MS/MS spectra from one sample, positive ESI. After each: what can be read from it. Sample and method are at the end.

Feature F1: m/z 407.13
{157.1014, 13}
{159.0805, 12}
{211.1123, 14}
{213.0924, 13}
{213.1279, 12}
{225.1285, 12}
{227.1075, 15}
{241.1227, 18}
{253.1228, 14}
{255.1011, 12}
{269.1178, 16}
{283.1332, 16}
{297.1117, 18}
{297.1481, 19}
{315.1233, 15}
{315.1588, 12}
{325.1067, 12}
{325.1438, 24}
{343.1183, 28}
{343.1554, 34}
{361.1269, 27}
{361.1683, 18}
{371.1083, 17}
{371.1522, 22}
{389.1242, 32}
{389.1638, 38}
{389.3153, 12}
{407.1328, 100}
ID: Reads as calcium adduct ion (CaC18H27N2O4S+). (p = 0.73). It comes off at 267 s.

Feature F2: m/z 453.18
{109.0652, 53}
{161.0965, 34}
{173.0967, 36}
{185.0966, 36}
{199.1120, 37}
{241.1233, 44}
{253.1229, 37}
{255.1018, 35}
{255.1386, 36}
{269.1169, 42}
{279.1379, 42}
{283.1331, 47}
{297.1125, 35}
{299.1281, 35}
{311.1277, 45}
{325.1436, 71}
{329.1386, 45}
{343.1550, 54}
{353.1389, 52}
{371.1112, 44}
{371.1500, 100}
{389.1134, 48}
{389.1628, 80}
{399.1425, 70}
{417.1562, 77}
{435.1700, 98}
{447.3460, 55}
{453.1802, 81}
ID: Reads as calcium adduct ion (CaC18H36NO7Cl+). (p = 0.61). It comes off at 266 s.

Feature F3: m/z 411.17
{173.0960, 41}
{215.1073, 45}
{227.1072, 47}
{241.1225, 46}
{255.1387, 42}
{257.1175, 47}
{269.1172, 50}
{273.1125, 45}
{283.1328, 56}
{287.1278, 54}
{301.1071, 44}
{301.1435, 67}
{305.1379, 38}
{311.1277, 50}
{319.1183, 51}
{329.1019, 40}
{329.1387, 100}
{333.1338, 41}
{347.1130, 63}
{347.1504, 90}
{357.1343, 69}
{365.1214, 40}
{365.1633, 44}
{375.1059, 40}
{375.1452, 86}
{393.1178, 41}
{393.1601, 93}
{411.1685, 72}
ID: Likely metal adduct ion. This scan alone may not settle the call. (p = 0.70). It comes off at 266 s.

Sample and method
Source given for the study: environmental samples
Instrument: Q Exactive
Study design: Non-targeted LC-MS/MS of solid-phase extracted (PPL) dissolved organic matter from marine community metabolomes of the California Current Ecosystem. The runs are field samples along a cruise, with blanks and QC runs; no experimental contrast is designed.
Sample metadata: extract: PPL solid-phase extraction, methanol elution; latitude and longitude as deposited: 34.85 N, 121.51 W; method: C18 reverse phase, positive ESI, Q Exactive; material: seawater dissolved organic matter
Study: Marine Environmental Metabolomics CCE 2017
